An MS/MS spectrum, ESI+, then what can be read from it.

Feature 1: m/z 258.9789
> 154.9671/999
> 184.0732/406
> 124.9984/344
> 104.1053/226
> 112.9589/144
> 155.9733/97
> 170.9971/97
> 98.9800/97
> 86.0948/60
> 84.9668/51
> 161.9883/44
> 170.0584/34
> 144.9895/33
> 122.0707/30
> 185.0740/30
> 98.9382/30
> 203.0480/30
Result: Not annotated. tR 0.3 min.

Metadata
Source: Homo sapiens
MS platform: maXis
Material: plasma
Data set: S aureus infection biomarkers
Tags: GNPS, Metabolomics, plasma, human
MassIVE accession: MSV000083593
